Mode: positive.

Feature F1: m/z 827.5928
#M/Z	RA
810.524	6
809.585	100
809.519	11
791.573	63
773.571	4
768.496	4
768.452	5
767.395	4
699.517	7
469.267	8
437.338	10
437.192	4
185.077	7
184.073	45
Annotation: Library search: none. Formula: undetermined. Neutral losses: H2O to 809.585, 2 H2O to 791.573. It comes off at 220 s.

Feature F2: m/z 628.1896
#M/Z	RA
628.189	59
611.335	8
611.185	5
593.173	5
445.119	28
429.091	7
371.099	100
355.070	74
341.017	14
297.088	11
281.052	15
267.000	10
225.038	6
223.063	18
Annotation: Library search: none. Formula: undetermined. It comes off at 238 s.

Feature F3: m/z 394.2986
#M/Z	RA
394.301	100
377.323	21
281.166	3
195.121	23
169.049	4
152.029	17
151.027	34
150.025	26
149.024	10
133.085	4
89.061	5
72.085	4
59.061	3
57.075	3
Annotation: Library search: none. Formula: undetermined. Small ions: 89.061 C4H9O2+, 59.061 C2H7N2+. It comes off at 252 s.

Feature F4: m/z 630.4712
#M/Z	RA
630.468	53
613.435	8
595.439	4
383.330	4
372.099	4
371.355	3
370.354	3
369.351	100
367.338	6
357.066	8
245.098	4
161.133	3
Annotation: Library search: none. Ranked ion formulas (unconfirmed): C38H64NO6+ (score 0.86, explains 72%). Top candidate: [M+H]+ of C38H63NO6. If C38H64NO6+: peaks explained: 595.439 C38H59O5+, 369.351 C27H45+, 367.338 C27H43+. It comes off at 258 s.

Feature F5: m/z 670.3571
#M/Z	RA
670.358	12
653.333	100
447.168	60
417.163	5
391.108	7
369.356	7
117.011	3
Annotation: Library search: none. Ranked ion formulas (unconfirmed): C34H56NO10S+ (score 0.09, explains 86%). Neutral losses: NH3 to 653.333. It comes off at 263 s.

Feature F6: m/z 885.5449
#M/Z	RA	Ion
867.577	34
849.578	12
849.564	8
841.551	8
825.600	13
798.551	14
780.555	32
626.542	9
625.515	100
601.451	20	C37H61O6+
341.304	19	C21H41O3+
285.223	10	C20H29O+
184.075	21
184.068	8
Annotation: Likely the lipid PI 38:5 (C47H81O13P, [M+H]+). It comes off at 264 s.

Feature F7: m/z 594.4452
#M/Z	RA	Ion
594.447	100	C31H65NO7P+ (precursor)
576.453	3
576.434	3
559.438	1
534.261	1
385.345	1
384.332	15
383.330	13
274.973	1
256.964	3
184.073	24	C5H15NO4P+
125.005	1
104.111	1
Annotation: Tentatively the lipid PC O-23:0 (C31H64NO7P, [M+H]+). It comes off at 271 s.

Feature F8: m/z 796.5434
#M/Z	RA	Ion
796.545	100	C44H79NO9P+ (precursor)
793.986	1
778.534	14	C44H77NO8P+ loss of H2O
737.469	6
613.477	4
184.073	12	C5H15NO4P+
Annotation: Best ion formula, uncertain: C44H79NO9P+. It comes off at 272 s.

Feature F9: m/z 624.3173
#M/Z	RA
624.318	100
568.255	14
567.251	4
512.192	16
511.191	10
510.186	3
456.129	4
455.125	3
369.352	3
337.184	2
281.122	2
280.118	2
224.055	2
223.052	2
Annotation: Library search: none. Ranked ion formulas (unconfirmed): C32H50NO9S+ (score 0.15, explains 92%). Neutral losses: C4H8 to 568.255. It comes off at 286 s.

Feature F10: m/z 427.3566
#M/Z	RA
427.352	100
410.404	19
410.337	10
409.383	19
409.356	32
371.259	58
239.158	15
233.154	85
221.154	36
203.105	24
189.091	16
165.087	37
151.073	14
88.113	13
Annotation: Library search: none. Formula: undetermined. Small ions: 88.113 C5H14N+. It comes off at 301 s.

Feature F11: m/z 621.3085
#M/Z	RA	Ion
621.307	100	C33H51O7P2+ (precursor)
565.246	15	C29H43O7P2+ loss of C4H8
561.348	2
535.232	3
509.183	12	C25H35O7P2+
479.175	1	C24H33O6P2+
453.123	2	C21H27O7P2+
433.146	1
377.093	2	C15H23O7P2+
335.175	2
321.030	1
279.113	2
223.053	1
117.011	1
Annotation: Best ion formula, uncertain: C33H51O7P2+. It comes off at 301 s.
Candidates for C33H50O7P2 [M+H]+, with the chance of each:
  CC(C)(C)c1ccc(OP2OCC3(CO2)COP(=O)(Oc2ccc(C(C)(C)C)cc2C(C)(C)C)OC3)c(C(C)(C)C)c1 0.39
  none of these 0.61

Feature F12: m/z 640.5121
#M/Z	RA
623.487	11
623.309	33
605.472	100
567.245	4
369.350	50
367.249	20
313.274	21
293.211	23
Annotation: The ion is C37H70NO7+. It comes off at 312 s.

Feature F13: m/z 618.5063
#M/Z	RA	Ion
618.501	36
601.461	11
600.498	9	C38H66NO4+ loss of H2O
600.474	13
588.448	4
558.449	20	C35H60NO4+ loss of C3H8O
540.437	19	C35H58NO3+ loss of C3H10O2
391.291	13
369.349	100	C27H45+
367.325	6
243.225	8
233.230	4
175.152	4
172.108	5
Annotation: Best ion formula, uncertain: C38H68NO5+. It comes off at 332 s.

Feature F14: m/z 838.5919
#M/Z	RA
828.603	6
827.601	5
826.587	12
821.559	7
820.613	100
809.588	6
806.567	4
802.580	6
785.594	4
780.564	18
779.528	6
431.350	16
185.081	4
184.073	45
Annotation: Best ion formula, uncertain: C47H85NO9P+. It comes off at 336 s.

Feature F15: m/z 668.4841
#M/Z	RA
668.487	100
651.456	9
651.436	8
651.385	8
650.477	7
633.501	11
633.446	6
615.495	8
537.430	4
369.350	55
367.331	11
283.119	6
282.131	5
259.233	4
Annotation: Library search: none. Ranked ion formulas (unconfirmed): C39H67NNaO6+ (score 0.12, explains 81%). Neutral losses: H2O to 650.477. It comes off at 337 s.

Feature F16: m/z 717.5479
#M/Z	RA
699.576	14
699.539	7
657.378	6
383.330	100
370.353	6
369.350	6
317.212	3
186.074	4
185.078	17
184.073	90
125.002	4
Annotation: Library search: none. Ranked ion formulas (unconfirmed): C39H78N2O7P+ (score 0.17, explains 81%). It comes off at 339 s.

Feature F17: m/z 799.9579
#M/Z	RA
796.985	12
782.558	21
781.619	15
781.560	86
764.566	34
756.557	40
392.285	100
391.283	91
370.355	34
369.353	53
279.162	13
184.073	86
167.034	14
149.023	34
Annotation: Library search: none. Formula: undetermined. It comes off at 346 s.

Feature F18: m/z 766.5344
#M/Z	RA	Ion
766.535	100	C41H78NNaO8P+ (precursor)
749.535	2
748.546	1
731.528	2
713.519	1
707.458	13	C38H69NaO8P+ loss of C3H9N
583.467	10
575.501	1
561.485	3
383.330	5
369.350	6
367.335	1
184.074	1
146.982	1	C2H5NaO4P+
Annotation: Best ion formula, uncertain: C41H78NNaO8P+. It comes off at 360 s.

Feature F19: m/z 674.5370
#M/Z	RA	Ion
657.484	13
657.462	6
657.401	5
656.514	11
639.493	100
621.484	29
614.176	6
545.324	8
371.358	17
370.355	11
369.352	88
339.288	13
313.275	18	C19H37O3+
283.209	9
Annotation: Best ion formula, uncertain: C39H73NNaO6+. Another ion of the same compound would help confirm this. It comes off at 363 s.

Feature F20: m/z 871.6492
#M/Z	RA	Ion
854.628	66	C48H89NO9P+ loss of NH3
854.577	63
853.637	97
853.583	44
853.516	56
836.598	66
836.570	86
811.608	77
811.575	42
784.575	100
783.550	39	C44H80O9P+ loss of C4H12N2
770.568	98	C43H81NO8P+
677.972	41
184.075	92
Annotation: Likely the lipid PC 40:4;O (C48H88NO9P, [M+NH4]+). It comes off at 364 s.

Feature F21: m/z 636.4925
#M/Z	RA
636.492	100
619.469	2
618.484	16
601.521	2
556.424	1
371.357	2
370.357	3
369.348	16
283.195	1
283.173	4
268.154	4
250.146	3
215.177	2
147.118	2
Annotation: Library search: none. Ranked ion formulas (unconfirmed): C36H66N3O6+ (score 0.61, explains 89%). Top candidate: [M+H]+ of C36H65N3O6. If C36H66N3O6+: fragments: 619.469 C36H63N2O6+, 618.484 C36H64N3O5+, 369.348 C22H45N2O2+, 268.154 C14H22NO4+, 250.146 C14H20NO3+, 215.177 C11H23N2O2+, 147.118 C11H15+. Neutral losses: NH3 to 619.469, H2O to 618.484. It comes off at 383 s.

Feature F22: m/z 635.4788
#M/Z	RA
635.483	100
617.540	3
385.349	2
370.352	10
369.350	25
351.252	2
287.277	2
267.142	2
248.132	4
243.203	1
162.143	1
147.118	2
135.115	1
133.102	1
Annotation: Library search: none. Formula: undetermined. Small ions: 147.118 C11H15+, 133.102 C10H13+. It comes off at 390 s.

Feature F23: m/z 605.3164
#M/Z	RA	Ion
605.312	94	C33H51O6P2+ (precursor)
588.453	9
575.306	41	C32H49O5P2+ loss of CH2O
570.462	13
383.365	3
370.353	88
369.351	100	C27H45+
244.218	5
237.113	4
201.111	10
175.151	6
161.132	4
135.119	4
117.010	5
Annotation: Best ion formula, uncertain: C33H51O6P2+. This spectrum alone may not be enough to confirm it. It comes off at 396 s.
Candidates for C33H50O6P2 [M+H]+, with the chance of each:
  Bis (2,4-di-tert-butylphenyl) pentaerythritol diphosphite, CC(C)(C)c1ccc(OP2OCC3(CO2)COP(Oc2ccc(C(C)(C)C)cc2C(C)(C)C)OC3)c(C(C)(C)C)c1 0.51
  none of these 0.49

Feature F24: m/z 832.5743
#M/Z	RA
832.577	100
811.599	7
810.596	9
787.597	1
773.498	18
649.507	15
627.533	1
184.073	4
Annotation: Best ion formula, uncertain: C46H84NNaO8P+. Another ion of the same compound would help confirm this. It comes off at 415 s.

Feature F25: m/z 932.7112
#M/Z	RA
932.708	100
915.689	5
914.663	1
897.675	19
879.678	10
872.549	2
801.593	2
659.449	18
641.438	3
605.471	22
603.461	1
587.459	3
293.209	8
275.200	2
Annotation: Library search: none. Formula: undetermined. Neutral losses: NH3 to 915.689, H2O + NH3 to 897.675. It comes off at 423 s.

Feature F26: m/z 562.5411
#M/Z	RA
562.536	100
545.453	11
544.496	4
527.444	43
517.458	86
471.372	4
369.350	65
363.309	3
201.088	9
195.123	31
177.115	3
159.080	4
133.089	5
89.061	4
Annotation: Best ion formula, uncertain: C33H72NO5+. Some main peaks are unassigned, so the spectrum may be mixed. It comes off at 431 s.

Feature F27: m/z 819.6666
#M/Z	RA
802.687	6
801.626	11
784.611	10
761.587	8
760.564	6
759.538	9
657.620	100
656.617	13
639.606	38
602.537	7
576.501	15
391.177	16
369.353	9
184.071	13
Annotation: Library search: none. Formula: undetermined. Neutral losses: C6H10O5 to 657.620, C6H12O6 to 639.606. It comes off at 455 s.

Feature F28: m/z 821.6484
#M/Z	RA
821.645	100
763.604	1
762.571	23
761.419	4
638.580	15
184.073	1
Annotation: The ion is C46H91N2NaO6P+. It comes off at 458 s.

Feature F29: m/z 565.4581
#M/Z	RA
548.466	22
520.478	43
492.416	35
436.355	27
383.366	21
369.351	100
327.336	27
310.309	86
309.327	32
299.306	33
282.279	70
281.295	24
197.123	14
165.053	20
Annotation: The ion is C38H61O3+. Another ion of the same compound would help confirm this. It comes off at 468 s.

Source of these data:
Species: Rattus norvegicus
Study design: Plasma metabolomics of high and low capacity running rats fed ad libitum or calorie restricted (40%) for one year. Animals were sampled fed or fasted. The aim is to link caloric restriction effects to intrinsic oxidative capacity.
Feeding state: Fast
Treatment: caloric restriction 40%
Genotype: high capacity runner
Material: plasma
Time: 52 weeks of diet
Method: reversed phase LC-QTOF
Title: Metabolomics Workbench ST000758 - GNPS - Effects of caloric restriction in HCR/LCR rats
